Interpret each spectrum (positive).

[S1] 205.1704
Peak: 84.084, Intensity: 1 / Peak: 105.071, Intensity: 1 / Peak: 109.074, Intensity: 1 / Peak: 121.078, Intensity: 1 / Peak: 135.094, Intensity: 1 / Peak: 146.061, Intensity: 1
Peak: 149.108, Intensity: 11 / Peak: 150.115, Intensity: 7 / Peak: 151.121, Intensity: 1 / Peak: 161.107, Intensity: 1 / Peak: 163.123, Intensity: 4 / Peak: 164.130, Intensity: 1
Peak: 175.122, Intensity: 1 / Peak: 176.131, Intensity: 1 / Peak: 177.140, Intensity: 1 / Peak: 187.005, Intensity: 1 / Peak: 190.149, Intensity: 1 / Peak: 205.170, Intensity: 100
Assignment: Composition C13H21N2+; not identified further. This scan alone may not settle the call. Eluted at 186 s.
Annotated peaks: 205.170 C13H21N2+ precursor; 177.140 C11H17N2+ (loss of C2H4); 163.123 C10H15N2+ (loss of C3H6); 161.107 C10H13N2+ (loss of C3H8); 149.108 C9H13N2+ (loss of C4H8); 105.071 C8H9+

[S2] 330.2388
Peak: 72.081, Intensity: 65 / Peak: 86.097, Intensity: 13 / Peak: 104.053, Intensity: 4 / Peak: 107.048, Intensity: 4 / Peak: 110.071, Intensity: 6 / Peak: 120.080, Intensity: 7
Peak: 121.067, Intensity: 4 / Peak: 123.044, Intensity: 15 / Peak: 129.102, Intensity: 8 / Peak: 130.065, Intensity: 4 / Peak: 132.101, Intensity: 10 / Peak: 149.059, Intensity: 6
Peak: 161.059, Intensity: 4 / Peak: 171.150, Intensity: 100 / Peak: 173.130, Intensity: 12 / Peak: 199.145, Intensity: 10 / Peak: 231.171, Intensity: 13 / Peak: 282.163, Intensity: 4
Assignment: Likely formula C16H31N3O4 ([M+H]+, ion C16H32N3O4+). This scan alone may not settle the call. Eluted at 186 s.
Annotated peaks: 231.171 C11H23N2O3+ (loss of C5H9NO); 199.145 C10H19N2O2+; 173.130 C8H17N2O2+; 171.150 C9H19N2O+; 149.059 C9H9O2+; 132.101 C6H14NO2+; 130.065 C9H8N+; 129.102 C6H13N2O+; 123.044 C7H7O2+; 120.080 C8H10N+; 110.071 C5H8N3+; 86.097 C5H12N+; 72.081 C4H10N+

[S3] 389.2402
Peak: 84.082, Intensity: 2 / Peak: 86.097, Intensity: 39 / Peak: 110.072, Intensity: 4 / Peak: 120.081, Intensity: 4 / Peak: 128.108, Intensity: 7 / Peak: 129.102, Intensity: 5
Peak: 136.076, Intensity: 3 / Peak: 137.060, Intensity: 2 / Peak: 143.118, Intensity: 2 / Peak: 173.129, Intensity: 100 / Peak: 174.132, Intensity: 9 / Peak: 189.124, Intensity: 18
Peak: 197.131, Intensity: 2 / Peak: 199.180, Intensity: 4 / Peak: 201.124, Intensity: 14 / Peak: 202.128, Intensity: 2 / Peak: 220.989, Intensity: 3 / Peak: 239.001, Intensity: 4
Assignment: Tentative composition C17H33N4O6+. Eluted at 186 s.
Annotated peaks: 201.124 C9H17N2O3+; 199.180 C11H23N2O+; 189.124 C8H17N2O3+; 173.129 C8H17N2O2+; 129.102 C6H13N2O+; 128.108 C7H14NO+; 110.072 C5H8N3+; 86.097 C5H12N+

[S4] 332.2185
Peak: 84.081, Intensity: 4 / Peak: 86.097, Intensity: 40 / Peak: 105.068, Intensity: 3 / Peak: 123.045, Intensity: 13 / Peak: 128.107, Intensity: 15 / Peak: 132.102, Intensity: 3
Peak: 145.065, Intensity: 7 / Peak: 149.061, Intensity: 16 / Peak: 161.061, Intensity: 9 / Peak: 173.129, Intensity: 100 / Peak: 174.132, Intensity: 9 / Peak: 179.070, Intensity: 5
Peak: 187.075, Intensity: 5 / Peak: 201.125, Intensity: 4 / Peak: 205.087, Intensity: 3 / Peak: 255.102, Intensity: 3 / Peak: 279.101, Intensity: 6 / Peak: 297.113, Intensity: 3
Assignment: Tentatively Ser-Ile-Ile, CCC(C)C(NC(=O)C(NC(=O)C(N)CO)C(C)CC)C(=O)O or a related isomer (C15H29N3O5, [M+H]+). Likely class: Carboxylic acids and derivatives. Eluted at 189 s.
Annotated peaks: 179.070 C10H11O3+; 173.129 C8H17N2O2+; 161.061 C10H9O2+; 149.061 C9H9O2+; 145.065 C10H9O+; 128.107 C7H14NO+; 123.045 C7H7O2+; 86.097 C5H12N+
Chance of each structure for C15H29N3O5 [M+H]+: 8% Ser-Ile-Ile, CCC(C)C(NC(=O)C(NC(=O)C(N)CO)C(C)CC)C(=O)O; 4% Ser-Leu-Leu, CC(C)CC(NC(=O)C(CC(C)C)NC(=O)C(N)CO)C(=O)O; 3% Ser-Ile-Leu, CCC(C)C(NC(=O)C(N)CO)C(=O)NC(CC(C)C)C(=O)O; 85% something else

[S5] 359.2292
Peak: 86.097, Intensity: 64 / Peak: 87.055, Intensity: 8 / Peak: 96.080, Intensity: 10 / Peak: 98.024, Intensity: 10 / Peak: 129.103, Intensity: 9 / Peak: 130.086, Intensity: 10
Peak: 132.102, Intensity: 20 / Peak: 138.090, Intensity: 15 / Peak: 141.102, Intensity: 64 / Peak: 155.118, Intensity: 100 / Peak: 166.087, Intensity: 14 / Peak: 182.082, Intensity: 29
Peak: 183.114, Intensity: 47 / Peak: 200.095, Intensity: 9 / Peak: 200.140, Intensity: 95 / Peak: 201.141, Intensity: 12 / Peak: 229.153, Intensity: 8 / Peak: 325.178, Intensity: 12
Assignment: Likely formula C16H30N4O5 ([M+H]+, ion C16H31N4O5+). Likely class: Polypeptides. Eluted at 189 s.
Annotated peaks: 229.153 C11H21N2O3+; 200.140 C9H18N3O2+; 183.114 C9H15N2O2+; 182.082 C9H12NO3+; 166.087 C9H12NO2+; 155.118 C8H15N2O+; 141.102 C7H13N2O+; 132.102 C6H14NO2+; 130.086 C6H12NO2+; 129.103 C6H13N2O+; 98.024 C4H4NO2+; 96.080 C6H10N+; 87.055 C3H7N2O+; 86.097 C5H12N+
Chance of each structure for C16H30N4O5 [M+H]+: 30% Asn-Leu-Leu, CC(C)CC(NC(=O)C(CC(C)C)NC(=O)C(N)CC(N)=O)C(=O)O; 70% something else

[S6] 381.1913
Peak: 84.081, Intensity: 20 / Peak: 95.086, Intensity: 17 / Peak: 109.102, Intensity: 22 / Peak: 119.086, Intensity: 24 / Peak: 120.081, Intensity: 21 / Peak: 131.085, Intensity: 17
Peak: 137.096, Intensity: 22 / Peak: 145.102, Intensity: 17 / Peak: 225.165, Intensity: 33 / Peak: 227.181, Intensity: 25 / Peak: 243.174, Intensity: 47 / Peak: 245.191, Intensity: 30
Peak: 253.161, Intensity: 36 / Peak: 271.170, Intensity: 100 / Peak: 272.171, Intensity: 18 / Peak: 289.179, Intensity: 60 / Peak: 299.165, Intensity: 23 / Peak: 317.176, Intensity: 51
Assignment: Precursor loses CH2O2 + H2O to 317.176. Small ions: 145.102 C11H13+, 120.081 C8H10N+, 119.086 C9H11+, 109.102 C8H13+, 95.086 C7H11+, 84.081 C5H10N+. Possible markers: 120.081 (phenylalanine immonium), 84.081 (lysine or pipecolate immonium). Formula candidates: C21H25N4O3+ (96% of fragment height). Eluted at 190 s.

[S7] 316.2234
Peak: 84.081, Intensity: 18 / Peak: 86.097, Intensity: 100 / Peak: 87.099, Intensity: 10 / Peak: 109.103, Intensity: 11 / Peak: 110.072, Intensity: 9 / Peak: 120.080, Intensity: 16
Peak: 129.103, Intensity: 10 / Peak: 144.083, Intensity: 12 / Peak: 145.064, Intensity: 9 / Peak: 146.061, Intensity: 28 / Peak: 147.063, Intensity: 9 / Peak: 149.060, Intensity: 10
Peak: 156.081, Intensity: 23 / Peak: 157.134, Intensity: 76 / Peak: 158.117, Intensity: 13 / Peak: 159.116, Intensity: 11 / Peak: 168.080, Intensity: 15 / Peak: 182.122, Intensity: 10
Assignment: Tentative composition C15H30N3O4+. This scan alone may not settle the call. Eluted at 191 s.
Annotated peaks: 168.080 C12H10N+; 159.116 C12H15+; 158.117 C8H16NO2+; 157.134 C8H17N2O+; 156.081 C11H10N+; 149.060 C9H9O2+; 146.061 C9H8NO+; 145.064 C10H9O+; 129.103 C6H13N2O+; 120.080 C8H10N+; 110.072 C5H8N3+; 109.103 C8H13+; 86.097 C5H12N+; 84.081 C5H10N+

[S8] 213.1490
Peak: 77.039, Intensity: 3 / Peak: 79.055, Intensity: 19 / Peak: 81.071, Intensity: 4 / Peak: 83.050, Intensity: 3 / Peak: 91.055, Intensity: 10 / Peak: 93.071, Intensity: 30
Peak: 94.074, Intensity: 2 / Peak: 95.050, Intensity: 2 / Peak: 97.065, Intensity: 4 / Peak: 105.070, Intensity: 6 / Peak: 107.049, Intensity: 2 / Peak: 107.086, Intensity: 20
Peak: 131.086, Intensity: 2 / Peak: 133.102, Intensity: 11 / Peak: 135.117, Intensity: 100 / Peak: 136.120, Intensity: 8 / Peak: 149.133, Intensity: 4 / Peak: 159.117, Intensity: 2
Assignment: Composition C12H21O3+; not identified further. This scan alone may not settle the call. Eluted at 192 s.
Annotated peaks: 149.133 C11H17+ (loss of CH2O2 + H2O); 135.117 C10H15+ (loss of C2H6O3); 133.102 C10H13+ (loss of C2H8O3); 107.086 C8H11+; 105.070 C8H9+; 97.065 C6H9O+; 93.071 C7H9+; 91.055 C7H7+; 79.055 C6H7+
Chance of each structure for C12H20O3 [M+H]+: 17% Dihydrojasmonic Acid, CCCCCC1C(=O)CCC1CC(=O)O; 83% something else

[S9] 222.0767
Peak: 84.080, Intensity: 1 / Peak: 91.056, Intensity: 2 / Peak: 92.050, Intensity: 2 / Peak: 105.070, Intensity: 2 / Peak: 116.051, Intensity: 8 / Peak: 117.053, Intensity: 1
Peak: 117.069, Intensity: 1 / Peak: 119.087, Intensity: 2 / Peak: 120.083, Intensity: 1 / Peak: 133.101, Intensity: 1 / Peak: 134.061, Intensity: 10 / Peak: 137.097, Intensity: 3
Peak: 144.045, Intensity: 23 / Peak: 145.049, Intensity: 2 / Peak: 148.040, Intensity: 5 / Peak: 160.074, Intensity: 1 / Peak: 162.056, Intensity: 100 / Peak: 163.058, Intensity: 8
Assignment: Likely formula C11H11NO4 ([M+H]+, ion C11H12NO4+). This scan alone may not settle the call. Eluted at 196 s.
Annotated peaks: 162.056 C9H8NO2+ (loss of C2H4O2); 148.040 C8H6NO2+ (loss of C3H6O2); 144.045 C9H6NO+ (loss of C2H6O3); 134.061 C8H8NO+ (loss of C3H4O3); 116.051 C8H6N+
Chance of each structure for C11H11NO4 [M+H]+: 9% Methyl 5-hydroxyoxindole-3-acetate, COC(=O)CC1C(=O)Nc2ccc(O)cc21; 4% 3,5-dihydroxy-3-(2-oxopropyl)-1H-indol-2-one, CC(=O)CC1(O)C(=O)Nc2ccc(O)cc21; 87% something else

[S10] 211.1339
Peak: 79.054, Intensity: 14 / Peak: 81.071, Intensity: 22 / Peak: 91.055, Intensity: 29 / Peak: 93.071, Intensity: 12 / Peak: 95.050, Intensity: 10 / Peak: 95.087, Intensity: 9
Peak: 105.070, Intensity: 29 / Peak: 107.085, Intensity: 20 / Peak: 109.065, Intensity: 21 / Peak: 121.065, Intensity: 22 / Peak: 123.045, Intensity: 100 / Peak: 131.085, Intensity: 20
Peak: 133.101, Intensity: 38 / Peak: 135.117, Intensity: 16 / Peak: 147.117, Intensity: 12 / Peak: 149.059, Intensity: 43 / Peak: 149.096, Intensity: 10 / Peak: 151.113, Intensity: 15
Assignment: Likely formula C12H18O3 ([M+H]+, ion C12H19O3+). Eluted at 196 s.
Annotated peaks: 151.113 C10H15O+ (loss of C2H4O2); 149.096 C10H13O+ (loss of C2H6O2); 149.059 C9H9O2+ (loss of C3H10O); 147.117 C11H15+ (loss of CH2O2 + H2O); 135.117 C10H15+ (loss of C2H4O3); 133.101 C10H13+ (loss of C2H6O3); 131.085 C10H11+ (loss of C2H8O3); 123.045 C7H7O2+ (loss of C5H12O); 121.065 C8H9O+ (loss of C4H10O2); 109.065 C7H9O+; 107.085 C8H11+; 105.070 C8H9+; 95.087 C7H11+; 95.050 C6H7O+; 93.071 C7H9+; 91.055 C7H7+; 81.071 C6H9+; 79.054 C6H7+

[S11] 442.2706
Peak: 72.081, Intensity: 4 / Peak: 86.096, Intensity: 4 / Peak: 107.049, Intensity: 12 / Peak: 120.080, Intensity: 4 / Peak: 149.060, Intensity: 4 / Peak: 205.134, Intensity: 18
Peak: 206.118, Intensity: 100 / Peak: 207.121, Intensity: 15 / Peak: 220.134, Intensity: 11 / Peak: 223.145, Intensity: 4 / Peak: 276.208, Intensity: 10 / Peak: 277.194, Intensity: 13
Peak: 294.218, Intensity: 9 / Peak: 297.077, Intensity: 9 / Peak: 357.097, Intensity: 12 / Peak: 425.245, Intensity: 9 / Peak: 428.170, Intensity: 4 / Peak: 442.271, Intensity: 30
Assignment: Likely formula C25H35N3O4 ([M+H]+, ion C25H36N3O4+). Likely class: Phenols. Eluted at 198 s.
Annotated peaks: 442.271 C25H36N3O4+ precursor; 425.245 C25H33N2O4+ (loss of NH3); 294.218 C16H28N3O2+; 276.208 C16H26N3O+; 223.145 C12H19N2O2+; 220.134 C13H18NO2+; 206.118 C12H16NO2+; 205.134 C12H17N2O+; 149.060 C9H9O2+; 107.049 C7H7O+
Chance of each structure for C25H35N3O4 [M+H]+: 11% NCCCCN(CCCNC(=O)CCc1ccc(O)cc1)C(=O)CCc1ccc(O)cc1 (in silico); 5% O=C(CCc1ccc(O)cc1)NCCCCNCCCNC(=O)CCc1ccc(O)cc1 (in silico); 84% something else

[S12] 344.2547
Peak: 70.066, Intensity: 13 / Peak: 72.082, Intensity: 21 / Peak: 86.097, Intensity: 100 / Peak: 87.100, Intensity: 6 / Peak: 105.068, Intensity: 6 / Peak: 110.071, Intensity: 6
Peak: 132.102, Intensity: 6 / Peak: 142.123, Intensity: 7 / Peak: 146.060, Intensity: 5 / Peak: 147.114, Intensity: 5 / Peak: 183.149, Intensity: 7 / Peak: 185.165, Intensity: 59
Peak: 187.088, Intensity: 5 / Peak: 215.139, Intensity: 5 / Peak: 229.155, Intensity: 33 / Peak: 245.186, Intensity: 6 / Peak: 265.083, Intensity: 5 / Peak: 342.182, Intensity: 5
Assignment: Tentatively Leu-Val-Ile, CCC(C)C(NC(=O)C(NC(=O)C(N)CC(C)C)C(C)C)C(=O)O or a related isomer (C17H33N3O4, [M+H]+). Eluted at 199 s.
Annotated peaks: 245.186 C12H25N2O3+ (loss of C5H9NO); 229.155 C11H21N2O3+; 215.139 C10H19N2O3+; 187.088 C11H11N2O+; 185.165 C10H21N2O+; 183.149 C10H19N2O+; 147.114 C6H15N2O2+; 146.060 C9H8NO+; 142.123 C8H16NO+; 132.102 C6H14NO2+; 110.071 C5H8N3+; 86.097 C5H12N+; 72.082 C4H10N+; 70.066 C4H8N+

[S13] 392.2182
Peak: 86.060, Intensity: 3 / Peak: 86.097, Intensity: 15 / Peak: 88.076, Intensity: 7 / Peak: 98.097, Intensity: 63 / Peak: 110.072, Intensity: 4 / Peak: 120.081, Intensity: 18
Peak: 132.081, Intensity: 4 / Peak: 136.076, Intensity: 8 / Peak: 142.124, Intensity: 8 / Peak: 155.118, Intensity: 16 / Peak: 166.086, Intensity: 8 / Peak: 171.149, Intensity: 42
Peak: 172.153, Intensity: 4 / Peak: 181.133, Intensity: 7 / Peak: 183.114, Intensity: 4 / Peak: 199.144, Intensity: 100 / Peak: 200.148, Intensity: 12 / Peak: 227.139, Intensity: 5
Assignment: Tentative composition C20H30N3O5+. Eluted at 199 s.
Annotated peaks: 227.139 C11H19N2O3+; 199.144 C10H19N2O2+; 183.114 C9H15N2O2+; 181.133 C10H17N2O+; 171.149 C9H19N2O+; 166.086 C9H12NO2+; 155.118 C8H15N2O+; 142.124 C8H16NO+; 136.076 C8H10NO+; 120.081 C8H10N+; 98.097 C6H12N+; 88.076 C4H10NO+; 86.097 C5H12N+

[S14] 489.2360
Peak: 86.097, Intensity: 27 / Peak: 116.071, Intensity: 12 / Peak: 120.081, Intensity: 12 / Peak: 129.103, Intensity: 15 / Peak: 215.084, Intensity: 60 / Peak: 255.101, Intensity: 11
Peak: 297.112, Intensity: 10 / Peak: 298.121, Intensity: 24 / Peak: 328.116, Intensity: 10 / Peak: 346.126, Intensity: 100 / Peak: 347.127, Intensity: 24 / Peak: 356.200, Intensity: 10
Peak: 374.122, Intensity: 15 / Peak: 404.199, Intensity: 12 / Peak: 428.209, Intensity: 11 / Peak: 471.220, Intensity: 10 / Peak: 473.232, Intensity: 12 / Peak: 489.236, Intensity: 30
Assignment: Small ions: 120.081 C8H10N+, 116.071 C5H10NO2+, 86.097 C5H12N+. Possible markers: 86.097 (leucine or isoleucine immonium). Eluted at 199 s.

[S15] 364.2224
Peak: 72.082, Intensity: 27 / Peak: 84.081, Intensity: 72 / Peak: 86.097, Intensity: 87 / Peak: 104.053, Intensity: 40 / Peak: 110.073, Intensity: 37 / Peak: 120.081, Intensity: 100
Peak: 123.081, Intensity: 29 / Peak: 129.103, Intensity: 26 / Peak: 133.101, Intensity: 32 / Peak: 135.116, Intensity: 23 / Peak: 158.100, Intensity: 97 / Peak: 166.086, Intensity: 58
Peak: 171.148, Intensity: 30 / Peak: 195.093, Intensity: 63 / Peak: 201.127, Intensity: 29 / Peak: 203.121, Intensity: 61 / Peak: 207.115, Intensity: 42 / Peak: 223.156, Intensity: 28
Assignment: Likely formula C17H31N3O4 ([M+Na]+, ion C17H31N3NaO4+). Another ion of the same compound would help confirm this. Eluted at 200 s.
Annotated peaks: 201.127 C14H17O+; 195.093 C13H11N2+; 166.086 C9H12NO2+; 133.101 C10H13+; 129.103 C6H13N2O+; 123.081 C8H11O+; 120.081 C8H10N+; 86.097 C5H12N+; 84.081 C5H10N+; 72.082 C4H10N+

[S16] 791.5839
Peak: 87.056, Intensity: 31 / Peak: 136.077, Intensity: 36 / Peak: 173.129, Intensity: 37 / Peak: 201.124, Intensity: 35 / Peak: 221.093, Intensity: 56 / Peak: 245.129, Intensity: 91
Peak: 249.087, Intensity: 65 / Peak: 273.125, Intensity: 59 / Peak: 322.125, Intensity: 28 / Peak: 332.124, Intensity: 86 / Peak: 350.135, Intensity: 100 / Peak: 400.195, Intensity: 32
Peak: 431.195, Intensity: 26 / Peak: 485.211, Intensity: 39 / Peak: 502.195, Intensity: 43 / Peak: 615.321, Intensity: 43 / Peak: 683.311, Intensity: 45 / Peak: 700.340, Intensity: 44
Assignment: Small ions: 136.077 C8H10NO+, 87.056 C3H7N2O+. Possible markers: 136.077 (tyrosine immonium). Eluted at 201 s.

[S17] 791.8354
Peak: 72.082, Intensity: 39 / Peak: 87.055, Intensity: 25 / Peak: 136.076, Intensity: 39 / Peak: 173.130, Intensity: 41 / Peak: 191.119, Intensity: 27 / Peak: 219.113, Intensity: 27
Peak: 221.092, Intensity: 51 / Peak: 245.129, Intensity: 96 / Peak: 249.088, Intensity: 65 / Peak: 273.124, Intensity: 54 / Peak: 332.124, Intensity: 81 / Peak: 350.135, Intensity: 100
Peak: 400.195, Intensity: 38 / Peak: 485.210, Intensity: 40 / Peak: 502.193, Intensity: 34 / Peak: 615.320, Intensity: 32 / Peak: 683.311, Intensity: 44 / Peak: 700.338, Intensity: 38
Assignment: Small ions: 87.055 C3H7N2O+, 72.082 C4H10N+. Eluted at 202 s.

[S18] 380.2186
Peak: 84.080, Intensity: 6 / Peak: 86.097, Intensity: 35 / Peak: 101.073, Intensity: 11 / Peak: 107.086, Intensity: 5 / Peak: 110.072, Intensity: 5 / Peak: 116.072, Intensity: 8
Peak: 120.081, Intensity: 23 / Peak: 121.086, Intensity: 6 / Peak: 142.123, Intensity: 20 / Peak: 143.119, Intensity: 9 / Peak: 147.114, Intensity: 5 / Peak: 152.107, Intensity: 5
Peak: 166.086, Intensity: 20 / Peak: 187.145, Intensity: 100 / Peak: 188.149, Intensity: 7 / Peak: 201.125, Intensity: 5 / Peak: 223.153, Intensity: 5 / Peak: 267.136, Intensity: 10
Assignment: Tentatively Thr-Ile-Phe, CCC(C)C(NC(=O)C(N)C(C)O)C(=O)NC(Cc1ccccc1)C(=O)O or a related isomer (C19H29N3O5, [M+H]+). Likely class: Polypeptides. Eluted at 202 s.
Annotated peaks: 267.136 C13H19N2O4+; 223.153 C10H23O5+; 201.125 C9H17N2O3+; 187.145 C9H19N2O2+; 166.086 C9H12NO2+; 152.107 C9H14NO+; 147.114 C6H15N2O2+; 143.119 C7H15N2O+; 142.123 C8H16NO+; 120.081 C8H10N+; 116.072 C5H10NO2+; 110.072 C5H8N3+; 107.086 C8H11+; 86.097 C5H12N+; 84.080 C5H10N+
Chance of each structure for C19H29N3O5 [M+H]+: 44% Thr-Ile-Phe, CCC(C)C(NC(=O)C(N)C(C)O)C(=O)NC(Cc1ccccc1)C(=O)O; 7% Thr-Leu-Phe, CC(C)CC(NC(=O)C(N)C(C)O)C(=O)NC(Cc1ccccc1)C(=O)O; 49% something else

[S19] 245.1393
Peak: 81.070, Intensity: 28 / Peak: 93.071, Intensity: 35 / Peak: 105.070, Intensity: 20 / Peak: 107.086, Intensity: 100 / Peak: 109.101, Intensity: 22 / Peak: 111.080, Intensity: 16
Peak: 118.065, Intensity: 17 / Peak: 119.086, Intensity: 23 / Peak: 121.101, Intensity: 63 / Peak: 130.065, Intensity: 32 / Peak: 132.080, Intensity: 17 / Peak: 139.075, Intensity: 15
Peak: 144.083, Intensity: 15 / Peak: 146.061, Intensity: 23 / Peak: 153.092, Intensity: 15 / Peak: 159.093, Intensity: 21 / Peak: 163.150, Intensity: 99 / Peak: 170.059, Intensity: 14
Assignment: Tentative composition C12H21O5+. Another ion of the same compound would help confirm this. Eluted at 204 s.
Annotated peaks: 153.092 C9H13O2+ (loss of C3H8O3); 139.075 C8H11O2+; 121.101 C9H13+; 119.086 C9H11+; 111.080 C7H11O+; 109.101 C8H13+; 107.086 C8H11+; 105.070 C8H9+; 93.071 C7H9+; 81.070 C6H9+

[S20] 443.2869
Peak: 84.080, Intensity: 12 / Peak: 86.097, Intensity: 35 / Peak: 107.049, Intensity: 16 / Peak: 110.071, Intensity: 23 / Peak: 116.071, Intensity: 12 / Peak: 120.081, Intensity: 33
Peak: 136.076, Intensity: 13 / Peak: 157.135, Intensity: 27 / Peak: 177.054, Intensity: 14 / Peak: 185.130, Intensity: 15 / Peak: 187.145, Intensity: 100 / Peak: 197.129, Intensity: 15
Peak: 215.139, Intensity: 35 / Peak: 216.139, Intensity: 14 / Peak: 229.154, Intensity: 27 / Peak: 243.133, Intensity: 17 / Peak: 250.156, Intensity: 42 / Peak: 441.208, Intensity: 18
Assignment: Tentative composition C21H39N4O6+. Eluted at 205 s.
Annotated peaks: 250.156 C13H20N3O2+; 243.133 C11H19N2O4+; 229.154 C11H21N2O3+; 215.139 C10H19N2O3+; 197.129 C10H17N2O2+; 187.145 C9H19N2O2+; 185.130 C9H17N2O2+; 177.054 C10H9O3+; 157.135 C8H17N2O+; 136.076 C8H10NO+; 120.081 C8H10N+; 116.071 C5H10NO2+; 110.071 C5H8N3+; 107.049 C7H7O+; 86.097 C5H12N+; 84.080 C5H10N+

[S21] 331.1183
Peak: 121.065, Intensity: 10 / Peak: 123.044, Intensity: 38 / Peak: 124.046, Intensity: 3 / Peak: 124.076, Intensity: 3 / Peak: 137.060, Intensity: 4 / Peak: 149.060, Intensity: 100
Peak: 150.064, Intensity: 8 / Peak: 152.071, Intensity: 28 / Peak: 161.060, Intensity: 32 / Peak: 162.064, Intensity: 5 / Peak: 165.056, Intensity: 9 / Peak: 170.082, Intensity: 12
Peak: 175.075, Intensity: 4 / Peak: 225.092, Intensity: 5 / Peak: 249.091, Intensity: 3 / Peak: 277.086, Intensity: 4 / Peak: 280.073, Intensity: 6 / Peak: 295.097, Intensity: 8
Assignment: Tentative composition C18H19O6+. This scan alone may not settle the call. Eluted at 205 s.
Annotated peaks: 295.097 C18H15O4+ (loss of 2 H2O); 277.086 C18H13O3+ (loss of 3 H2O); 225.092 C15H13O2+; 165.056 C9H9O3+; 161.060 C10H9O2+; 149.060 C9H9O2+; 123.044 C7H7O2+; 121.065 C8H9O+

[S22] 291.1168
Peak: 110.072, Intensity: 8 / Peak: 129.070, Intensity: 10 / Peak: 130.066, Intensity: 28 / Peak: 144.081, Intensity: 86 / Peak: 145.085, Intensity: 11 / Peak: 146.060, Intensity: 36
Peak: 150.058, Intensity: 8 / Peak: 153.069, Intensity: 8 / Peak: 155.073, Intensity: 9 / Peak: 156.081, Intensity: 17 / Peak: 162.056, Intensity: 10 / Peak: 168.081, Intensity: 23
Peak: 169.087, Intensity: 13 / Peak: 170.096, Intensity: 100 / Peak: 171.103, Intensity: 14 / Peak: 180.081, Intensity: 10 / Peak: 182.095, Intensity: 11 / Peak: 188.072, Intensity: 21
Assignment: Likely formula C15H18N2O2S ([M+H]+, ion C15H19N2O2S+). Eluted at 206 s.
Annotated peaks: 188.072 C11H10NO2+; 180.081 C13H10N+; 170.096 C12H12N+; 168.081 C12H10N+; 162.056 C9H8NO2+; 156.081 C11H10N+; 150.058 C5H12NO2S+; 146.060 C9H8NO+; 144.081 C10H10N+; 130.066 C9H8N+; 129.070 C10H9+
Chance of each structure for C15H18N2O2S [M+H]+: 18% CSCCC1NC(C(=O)O)Cc2c1[nH]c1ccccc21 (in silico); 82% something else

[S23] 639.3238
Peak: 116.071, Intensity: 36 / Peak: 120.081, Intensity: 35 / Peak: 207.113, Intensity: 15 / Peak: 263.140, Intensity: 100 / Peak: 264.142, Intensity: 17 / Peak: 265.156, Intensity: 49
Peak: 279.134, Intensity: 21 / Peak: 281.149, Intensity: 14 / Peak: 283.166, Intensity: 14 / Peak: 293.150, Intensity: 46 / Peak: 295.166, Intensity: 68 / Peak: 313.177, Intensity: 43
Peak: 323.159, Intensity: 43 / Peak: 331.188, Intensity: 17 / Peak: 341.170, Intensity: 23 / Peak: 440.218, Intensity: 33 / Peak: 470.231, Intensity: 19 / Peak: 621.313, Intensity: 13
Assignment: Tentative composition C30H47N4O11+. Eluted at 206 s.
Annotated peaks: 621.313 C30H45N4O10+ (loss of H2O); 341.170 C16H25N2O6+; 331.188 C15H27N2O6+; 313.177 C15H25N2O5+; 295.166 C15H23N2O4+; 293.150 C15H21N2O4+; 283.166 C14H23N2O4+; 281.149 C14H21N2O4+; 279.134 C14H19N2O4+; 265.156 C14H21N2O3+; 263.140 C14H19N2O3+; 207.113 C11H15N2O2+; 120.081 C8H10N+; 116.071 C5H10NO2+
Chance of each structure for C30H46N4O11 [M+H]+: 14% CC(C)CC(NC(=O)C(NCC(=O)C(O)C(O)C(O)CO)C(C)O)C(=O)NC(Cc1ccccc1)C(=O)N1CCCC1C(=O)O (in silico); 86% something else

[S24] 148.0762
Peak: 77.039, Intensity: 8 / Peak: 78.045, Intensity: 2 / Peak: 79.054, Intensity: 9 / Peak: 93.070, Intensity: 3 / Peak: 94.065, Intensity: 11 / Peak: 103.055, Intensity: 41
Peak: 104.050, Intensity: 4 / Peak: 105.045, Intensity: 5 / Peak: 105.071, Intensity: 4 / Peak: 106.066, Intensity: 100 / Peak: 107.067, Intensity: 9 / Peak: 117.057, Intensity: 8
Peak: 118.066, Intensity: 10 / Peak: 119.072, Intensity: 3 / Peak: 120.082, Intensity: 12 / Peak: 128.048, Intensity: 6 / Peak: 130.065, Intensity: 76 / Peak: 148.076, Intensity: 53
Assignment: Likely O=C1CCc2ccccc2N1 (C9H9NO, [M+H]+). Eluted at 207 s.
Annotated peaks: 148.076 C9H10NO+ precursor; 130.065 C9H8N+ (loss of H2O); 120.082 C8H10N+ (loss of CO); 118.066 C8H8N+ (loss of CH2O); 106.066 C7H8N+ (loss of C2H2O); 104.050 C7H6N+ (loss of C2H4O); 103.055 C8H7+ (loss of CH3NO); 94.065 C6H8N+ (loss of C3H2O); 79.054 C6H7+ (loss of C3H3NO); 77.039 C6H5+ phenyl
Chance of each structure for C9H9NO [M+H]+: 81% O=C1CCc2ccccc2N1; 19% something else

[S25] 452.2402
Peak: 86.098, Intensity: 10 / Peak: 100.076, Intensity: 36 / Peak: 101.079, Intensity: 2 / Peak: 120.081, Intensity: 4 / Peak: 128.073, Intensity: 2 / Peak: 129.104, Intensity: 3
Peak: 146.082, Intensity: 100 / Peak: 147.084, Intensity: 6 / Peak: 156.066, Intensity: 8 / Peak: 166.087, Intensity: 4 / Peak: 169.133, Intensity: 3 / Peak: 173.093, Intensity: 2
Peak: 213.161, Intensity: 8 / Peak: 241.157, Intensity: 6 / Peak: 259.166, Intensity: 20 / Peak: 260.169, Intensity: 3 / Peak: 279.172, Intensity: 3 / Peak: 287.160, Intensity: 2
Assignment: Likely formula C22H33N3O7 ([M+H]+, ion C22H34N3O7+). Likely class: Carboxylic acids and derivatives. Eluted at 209 s.
Annotated peaks: 259.166 C12H23N2O4+; 241.157 C12H21N2O3+; 213.161 C11H21N2O2+; 166.087 C9H12NO2+; 156.066 C7H10NO3+; 146.082 C6H12NO3+; 120.081 C8H10N+; 100.076 C5H10NO+; 86.098 C5H12N+

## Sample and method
Species: Mus musculus
MS platform: maXis
Preparation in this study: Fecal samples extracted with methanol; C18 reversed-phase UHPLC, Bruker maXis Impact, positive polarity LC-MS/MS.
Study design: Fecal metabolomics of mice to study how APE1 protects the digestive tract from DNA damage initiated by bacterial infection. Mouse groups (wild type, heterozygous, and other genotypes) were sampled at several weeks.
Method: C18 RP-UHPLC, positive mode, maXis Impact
Material: feces
Extract: methanol
Title: SEED Mouse Fecal
Repository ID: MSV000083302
